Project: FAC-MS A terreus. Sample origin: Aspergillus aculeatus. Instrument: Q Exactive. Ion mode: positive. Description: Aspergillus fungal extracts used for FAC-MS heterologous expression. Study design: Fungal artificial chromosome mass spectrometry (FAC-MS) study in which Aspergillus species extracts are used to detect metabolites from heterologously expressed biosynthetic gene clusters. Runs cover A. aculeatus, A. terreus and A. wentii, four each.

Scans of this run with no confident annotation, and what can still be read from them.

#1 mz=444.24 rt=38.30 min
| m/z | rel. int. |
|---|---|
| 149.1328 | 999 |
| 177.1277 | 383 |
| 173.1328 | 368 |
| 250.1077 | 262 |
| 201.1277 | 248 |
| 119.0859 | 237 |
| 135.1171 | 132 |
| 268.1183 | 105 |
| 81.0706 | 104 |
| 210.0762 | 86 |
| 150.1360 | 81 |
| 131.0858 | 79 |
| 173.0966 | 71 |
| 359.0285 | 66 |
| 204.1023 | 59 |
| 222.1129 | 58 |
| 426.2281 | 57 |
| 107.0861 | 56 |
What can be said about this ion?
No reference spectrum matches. No formula scored well. By mass alone: 149.1328 C11H17+, 131.0858 C10H11+, 119.0859 C9H11+, 107.0861 C8H11+, 81.0706 C6H9+.

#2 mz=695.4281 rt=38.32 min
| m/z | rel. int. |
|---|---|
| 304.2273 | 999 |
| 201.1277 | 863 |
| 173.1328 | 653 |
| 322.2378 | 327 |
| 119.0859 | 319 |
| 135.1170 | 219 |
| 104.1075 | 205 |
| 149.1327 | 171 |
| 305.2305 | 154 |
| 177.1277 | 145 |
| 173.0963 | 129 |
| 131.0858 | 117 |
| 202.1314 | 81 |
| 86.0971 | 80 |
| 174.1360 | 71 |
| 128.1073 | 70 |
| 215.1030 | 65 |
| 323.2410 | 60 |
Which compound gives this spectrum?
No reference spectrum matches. No formula scored well. By mass alone: 149.1327 C11H17+, 131.0858 C10H11+, 128.1073 C7H14NO+, 119.0859 C9H11+, 104.1075 C5H14NO+, 86.0971 C5H12N+. Often a marker: 104.1075 (choline); isomers are possible.

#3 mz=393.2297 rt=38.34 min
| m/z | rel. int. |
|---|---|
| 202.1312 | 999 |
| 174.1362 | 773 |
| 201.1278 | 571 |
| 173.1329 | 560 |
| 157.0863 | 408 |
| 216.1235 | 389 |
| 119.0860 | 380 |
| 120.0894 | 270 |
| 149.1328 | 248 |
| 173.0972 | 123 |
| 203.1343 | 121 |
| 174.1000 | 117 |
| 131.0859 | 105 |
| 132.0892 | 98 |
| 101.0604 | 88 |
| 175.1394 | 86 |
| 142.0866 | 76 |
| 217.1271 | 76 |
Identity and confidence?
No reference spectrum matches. No formula scored well. By mass alone: 149.1328 C11H17+, 142.0866 C7H12NO2+, 131.0859 C10H11+, 119.0860 C9H11+, 101.0604 C5H9O2+.

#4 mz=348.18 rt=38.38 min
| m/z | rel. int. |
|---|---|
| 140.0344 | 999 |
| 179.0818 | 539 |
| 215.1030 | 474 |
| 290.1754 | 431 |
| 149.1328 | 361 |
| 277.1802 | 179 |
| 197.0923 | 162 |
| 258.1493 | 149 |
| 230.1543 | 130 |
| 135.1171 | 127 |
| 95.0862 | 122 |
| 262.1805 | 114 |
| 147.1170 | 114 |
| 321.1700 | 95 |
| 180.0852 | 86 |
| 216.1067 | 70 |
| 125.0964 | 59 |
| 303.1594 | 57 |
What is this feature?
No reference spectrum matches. No formula scored well. By mass alone: 149.1328 C11H17+, 147.1170 C11H15+, 140.0344 C6H6NO3+, 125.0964 C8H13O+, 95.0862 C7H11+.

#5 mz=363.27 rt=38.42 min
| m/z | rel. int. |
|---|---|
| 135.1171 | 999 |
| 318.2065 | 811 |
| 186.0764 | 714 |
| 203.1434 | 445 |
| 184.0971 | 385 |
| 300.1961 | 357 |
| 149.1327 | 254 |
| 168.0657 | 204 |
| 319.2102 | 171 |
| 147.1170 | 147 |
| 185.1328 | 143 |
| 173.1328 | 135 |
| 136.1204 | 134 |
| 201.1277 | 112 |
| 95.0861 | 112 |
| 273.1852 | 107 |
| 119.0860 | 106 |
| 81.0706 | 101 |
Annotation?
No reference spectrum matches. No formula scored well. By mass alone: 149.1327 C11H17+, 147.1170 C11H15+, 119.0860 C9H11+, 95.0861 C7H11+, 81.0706 C6H9+.

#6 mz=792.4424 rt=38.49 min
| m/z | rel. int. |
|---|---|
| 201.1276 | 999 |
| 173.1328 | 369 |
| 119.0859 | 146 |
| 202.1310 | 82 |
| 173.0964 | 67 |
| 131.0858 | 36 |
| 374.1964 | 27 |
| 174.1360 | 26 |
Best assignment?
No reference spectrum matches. No formula scored well. By mass alone: 119.0859 C9H11+.

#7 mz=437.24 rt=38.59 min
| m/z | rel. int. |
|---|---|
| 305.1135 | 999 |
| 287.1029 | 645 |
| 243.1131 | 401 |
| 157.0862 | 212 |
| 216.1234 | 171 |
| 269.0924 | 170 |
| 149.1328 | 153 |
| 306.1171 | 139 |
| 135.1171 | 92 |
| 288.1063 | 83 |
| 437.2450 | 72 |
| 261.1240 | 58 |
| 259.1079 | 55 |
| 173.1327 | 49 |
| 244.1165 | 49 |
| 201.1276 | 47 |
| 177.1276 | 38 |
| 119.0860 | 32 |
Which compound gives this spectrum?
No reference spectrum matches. No formula scored well. By mass alone: 149.1328 C11H17+.

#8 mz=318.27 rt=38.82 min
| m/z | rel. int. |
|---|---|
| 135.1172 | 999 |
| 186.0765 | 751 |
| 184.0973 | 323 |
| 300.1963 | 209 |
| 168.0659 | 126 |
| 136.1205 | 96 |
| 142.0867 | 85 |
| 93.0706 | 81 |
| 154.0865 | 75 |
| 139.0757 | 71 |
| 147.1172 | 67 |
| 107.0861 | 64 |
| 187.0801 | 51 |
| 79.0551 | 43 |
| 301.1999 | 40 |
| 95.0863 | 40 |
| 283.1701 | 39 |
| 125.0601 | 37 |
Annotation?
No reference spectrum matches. No formula scored well. By mass alone: 107.0861 C8H11+, 93.0706 C7H9+.

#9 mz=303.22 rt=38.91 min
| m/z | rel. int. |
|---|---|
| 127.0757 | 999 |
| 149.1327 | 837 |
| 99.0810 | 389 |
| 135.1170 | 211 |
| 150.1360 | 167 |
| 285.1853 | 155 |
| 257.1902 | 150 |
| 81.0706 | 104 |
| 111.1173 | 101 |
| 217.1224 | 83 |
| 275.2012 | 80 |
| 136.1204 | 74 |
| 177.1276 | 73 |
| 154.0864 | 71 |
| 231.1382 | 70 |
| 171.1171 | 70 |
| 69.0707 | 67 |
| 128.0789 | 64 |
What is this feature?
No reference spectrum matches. No formula scored well. By mass alone: 111.1173 C8H15+, 99.0810 C6H11O+, 81.0706 C6H9+, 69.0707 C5H9+.

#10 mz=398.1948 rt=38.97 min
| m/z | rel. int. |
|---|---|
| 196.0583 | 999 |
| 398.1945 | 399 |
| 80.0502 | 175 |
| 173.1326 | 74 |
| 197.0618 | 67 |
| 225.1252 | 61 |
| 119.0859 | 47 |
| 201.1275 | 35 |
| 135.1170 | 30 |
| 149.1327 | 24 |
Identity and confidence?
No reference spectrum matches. No formula scored well. By mass alone: 80.0502 C5H6N+.

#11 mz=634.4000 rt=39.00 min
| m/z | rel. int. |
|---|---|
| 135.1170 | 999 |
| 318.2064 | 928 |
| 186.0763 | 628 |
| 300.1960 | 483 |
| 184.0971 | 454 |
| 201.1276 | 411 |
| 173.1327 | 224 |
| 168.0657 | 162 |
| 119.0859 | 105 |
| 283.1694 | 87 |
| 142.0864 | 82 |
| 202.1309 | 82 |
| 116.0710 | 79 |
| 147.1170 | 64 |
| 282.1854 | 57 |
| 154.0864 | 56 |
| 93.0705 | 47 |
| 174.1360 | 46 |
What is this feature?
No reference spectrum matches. No formula scored well. By mass alone: 147.1170 C11H15+, 119.0859 C9H11+, 116.0710 C5H10NO2+.

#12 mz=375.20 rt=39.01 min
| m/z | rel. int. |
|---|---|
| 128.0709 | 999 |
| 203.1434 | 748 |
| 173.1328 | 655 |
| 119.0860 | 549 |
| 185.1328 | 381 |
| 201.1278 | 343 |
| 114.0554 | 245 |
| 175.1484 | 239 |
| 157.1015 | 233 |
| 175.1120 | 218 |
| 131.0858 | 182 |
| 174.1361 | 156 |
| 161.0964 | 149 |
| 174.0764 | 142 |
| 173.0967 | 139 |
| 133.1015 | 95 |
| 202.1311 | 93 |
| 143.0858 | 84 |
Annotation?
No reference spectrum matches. No formula scored well. By mass alone: 157.1015 C12H13+, 143.0858 C11H11+, 133.1015 C10H13+, 131.0858 C10H11+, 128.0709 C6H10NO2+, 119.0860 C9H11+, 114.0554 C5H8NO2+.

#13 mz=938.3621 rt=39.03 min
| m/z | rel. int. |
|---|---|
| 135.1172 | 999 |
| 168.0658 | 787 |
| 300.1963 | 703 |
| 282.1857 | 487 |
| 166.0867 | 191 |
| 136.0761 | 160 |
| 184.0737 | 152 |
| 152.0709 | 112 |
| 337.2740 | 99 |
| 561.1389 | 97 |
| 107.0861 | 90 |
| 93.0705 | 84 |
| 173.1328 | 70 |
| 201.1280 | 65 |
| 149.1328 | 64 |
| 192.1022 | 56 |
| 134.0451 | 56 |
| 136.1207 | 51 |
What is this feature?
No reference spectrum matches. No formula scored well. By mass alone: 149.1328 C11H17+, 136.0761 C8H10NO+, 107.0861 C8H11+, 93.0705 C7H9+. Often a marker: 136.0761 (tyrosine immonium); isomers are possible.

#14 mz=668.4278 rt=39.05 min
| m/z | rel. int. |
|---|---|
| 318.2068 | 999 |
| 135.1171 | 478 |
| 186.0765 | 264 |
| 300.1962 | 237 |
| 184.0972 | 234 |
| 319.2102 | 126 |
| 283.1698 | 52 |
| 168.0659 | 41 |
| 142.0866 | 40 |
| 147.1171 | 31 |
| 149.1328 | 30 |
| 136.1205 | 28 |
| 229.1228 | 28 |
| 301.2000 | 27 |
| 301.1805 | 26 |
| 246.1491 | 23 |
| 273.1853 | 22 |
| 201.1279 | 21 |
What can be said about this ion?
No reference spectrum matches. No formula scored well.

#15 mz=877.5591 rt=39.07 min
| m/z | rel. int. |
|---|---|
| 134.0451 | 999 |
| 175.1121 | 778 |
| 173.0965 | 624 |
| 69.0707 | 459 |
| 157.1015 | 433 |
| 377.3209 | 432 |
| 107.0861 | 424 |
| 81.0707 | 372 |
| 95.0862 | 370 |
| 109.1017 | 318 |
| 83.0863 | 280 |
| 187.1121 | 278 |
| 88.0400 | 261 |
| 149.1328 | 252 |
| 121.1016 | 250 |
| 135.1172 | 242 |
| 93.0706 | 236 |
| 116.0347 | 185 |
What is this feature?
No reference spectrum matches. No formula scored well. By mass alone: 157.1015 C12H13+, 149.1328 C11H17+, 121.1016 C9H13+, 116.0347 C4H6NO3+, 109.1017 C8H13+, 107.0861 C8H11+, 95.0862 C7H11+, 93.0706 C7H9+, 88.0400 C3H6NO2+, 83.0863 C6H11+, 81.0707 C6H9+, 69.0707 C5H9+.

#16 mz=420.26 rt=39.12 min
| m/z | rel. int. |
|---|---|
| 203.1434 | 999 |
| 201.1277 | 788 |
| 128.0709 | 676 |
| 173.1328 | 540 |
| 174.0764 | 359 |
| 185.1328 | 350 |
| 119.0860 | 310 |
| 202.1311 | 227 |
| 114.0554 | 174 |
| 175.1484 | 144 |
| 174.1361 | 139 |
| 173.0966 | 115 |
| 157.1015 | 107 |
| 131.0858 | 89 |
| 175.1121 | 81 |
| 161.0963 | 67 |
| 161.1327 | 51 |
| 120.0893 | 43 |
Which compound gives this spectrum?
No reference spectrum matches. No formula scored well. By mass alone: 161.1327 C12H17+, 157.1015 C12H13+, 131.0858 C10H11+, 128.0709 C6H10NO2+, 119.0860 C9H11+, 114.0554 C5H8NO2+.

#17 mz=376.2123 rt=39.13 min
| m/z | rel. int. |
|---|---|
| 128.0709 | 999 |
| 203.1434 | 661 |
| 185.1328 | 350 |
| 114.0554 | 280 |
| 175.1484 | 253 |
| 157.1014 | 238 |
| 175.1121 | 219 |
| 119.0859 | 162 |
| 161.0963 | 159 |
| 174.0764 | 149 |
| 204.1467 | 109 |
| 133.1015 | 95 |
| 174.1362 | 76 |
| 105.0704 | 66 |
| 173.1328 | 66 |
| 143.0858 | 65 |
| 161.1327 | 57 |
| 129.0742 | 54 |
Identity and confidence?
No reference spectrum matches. No formula scored well. By mass alone: 161.1327 C12H17+, 157.1014 C12H13+, 143.0858 C11H11+, 133.1015 C10H13+, 128.0709 C6H10NO2+, 119.0859 C9H11+, 114.0554 C5H8NO2+, 105.0704 C8H9+.

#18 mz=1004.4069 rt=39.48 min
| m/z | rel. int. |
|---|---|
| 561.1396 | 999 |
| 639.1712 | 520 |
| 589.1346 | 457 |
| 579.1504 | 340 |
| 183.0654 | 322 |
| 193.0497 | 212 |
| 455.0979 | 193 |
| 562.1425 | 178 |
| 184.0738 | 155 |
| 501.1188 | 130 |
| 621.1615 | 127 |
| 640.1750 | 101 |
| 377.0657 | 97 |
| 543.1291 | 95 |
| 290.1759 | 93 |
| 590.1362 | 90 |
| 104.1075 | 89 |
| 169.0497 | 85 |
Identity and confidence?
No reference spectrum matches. No formula scored well. By mass alone: 104.1075 C5H14NO+.

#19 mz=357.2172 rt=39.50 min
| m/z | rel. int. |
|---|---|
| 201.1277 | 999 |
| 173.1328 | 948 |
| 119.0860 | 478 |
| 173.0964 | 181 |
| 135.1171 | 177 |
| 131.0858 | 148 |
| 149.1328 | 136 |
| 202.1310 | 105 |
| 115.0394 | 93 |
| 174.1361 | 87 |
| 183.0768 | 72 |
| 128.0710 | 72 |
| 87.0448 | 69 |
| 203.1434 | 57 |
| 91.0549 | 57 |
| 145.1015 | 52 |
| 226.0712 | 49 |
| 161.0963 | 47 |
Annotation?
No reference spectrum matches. No formula scored well. By mass alone: 149.1328 C11H17+, 145.1015 C11H13+, 131.0858 C10H11+, 128.0710 C6H10NO2+, 119.0860 C9H11+, 115.0394 C5H7O3+, 91.0549 C7H7+, 87.0448 C4H7O2+.

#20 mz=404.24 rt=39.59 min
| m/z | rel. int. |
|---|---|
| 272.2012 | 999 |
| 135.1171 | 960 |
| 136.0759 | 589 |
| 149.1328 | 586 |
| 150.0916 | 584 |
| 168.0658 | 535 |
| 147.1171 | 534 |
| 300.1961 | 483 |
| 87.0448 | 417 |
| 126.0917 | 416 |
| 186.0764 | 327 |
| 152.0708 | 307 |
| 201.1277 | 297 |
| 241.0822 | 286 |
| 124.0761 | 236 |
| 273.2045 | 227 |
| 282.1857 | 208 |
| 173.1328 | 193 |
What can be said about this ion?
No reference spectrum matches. No formula scored well. By mass alone: 149.1328 C11H17+, 147.1171 C11H15+, 126.0917 C7H12NO+, 124.0761 C7H10NO+, 87.0448 C4H7O2+.

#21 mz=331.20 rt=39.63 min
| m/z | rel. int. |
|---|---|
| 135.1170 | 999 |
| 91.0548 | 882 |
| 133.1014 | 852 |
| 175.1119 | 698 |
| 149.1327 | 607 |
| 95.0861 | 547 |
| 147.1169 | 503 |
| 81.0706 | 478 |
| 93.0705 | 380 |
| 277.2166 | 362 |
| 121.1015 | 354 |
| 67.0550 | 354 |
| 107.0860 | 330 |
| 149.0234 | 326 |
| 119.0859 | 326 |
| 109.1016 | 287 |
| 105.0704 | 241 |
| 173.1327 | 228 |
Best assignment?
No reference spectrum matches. No formula scored well. By mass alone: 149.1327 C11H17+, 147.1169 C11H15+, 133.1014 C10H13+, 121.1015 C9H13+, 119.0859 C9H11+, 109.1016 C8H13+, 107.0860 C8H11+, 105.0704 C8H9+, 95.0861 C7H11+, 93.0705 C7H9+, 91.0548 C7H7+, 81.0706 C6H9+, 67.0550 C5H7+. Often a marker: 91.0548 (benzyl or tropylium); isomers are possible.

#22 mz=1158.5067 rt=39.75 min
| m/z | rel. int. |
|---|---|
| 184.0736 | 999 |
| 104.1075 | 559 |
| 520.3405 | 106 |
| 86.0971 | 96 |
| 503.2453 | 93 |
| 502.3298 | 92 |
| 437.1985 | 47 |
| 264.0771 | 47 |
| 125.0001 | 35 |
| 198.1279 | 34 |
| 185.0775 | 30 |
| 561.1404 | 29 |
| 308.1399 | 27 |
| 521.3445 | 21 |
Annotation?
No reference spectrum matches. No formula scored well. By mass alone: 104.1075 C5H14NO+, 86.0971 C5H12N+. Often a marker: 104.1075 (choline); isomers are possible.

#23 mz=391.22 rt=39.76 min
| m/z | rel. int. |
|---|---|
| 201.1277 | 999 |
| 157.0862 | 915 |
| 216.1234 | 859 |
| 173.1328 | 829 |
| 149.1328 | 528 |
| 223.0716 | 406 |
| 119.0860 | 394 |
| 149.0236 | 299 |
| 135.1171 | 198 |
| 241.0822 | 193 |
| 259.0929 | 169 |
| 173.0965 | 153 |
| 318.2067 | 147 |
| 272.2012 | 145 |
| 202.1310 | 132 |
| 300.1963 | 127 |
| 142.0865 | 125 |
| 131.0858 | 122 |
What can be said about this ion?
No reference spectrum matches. No formula scored well. By mass alone: 149.1328 C11H17+, 131.0858 C10H11+, 119.0860 C9H11+.

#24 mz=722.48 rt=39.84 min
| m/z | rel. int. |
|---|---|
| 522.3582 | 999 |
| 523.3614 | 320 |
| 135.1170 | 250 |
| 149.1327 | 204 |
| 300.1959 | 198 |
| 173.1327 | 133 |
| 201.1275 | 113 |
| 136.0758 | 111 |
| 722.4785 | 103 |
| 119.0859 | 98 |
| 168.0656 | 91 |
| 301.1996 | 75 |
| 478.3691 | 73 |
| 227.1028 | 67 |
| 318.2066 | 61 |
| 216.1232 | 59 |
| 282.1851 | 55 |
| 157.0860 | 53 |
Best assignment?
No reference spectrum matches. No formula scored well. By mass alone: 149.1327 C11H17+, 119.0859 C9H11+.

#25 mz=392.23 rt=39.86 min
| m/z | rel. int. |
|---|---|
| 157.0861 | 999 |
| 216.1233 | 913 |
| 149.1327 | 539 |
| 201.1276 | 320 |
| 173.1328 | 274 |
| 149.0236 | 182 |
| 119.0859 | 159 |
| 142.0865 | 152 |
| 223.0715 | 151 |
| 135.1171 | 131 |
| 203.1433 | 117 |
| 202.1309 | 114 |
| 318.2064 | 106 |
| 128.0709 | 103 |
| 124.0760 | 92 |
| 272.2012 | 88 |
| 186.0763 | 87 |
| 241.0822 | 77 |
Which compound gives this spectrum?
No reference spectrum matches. No formula scored well. By mass alone: 149.1327 C11H17+, 124.0760 C7H10NO+, 119.0859 C9H11+.
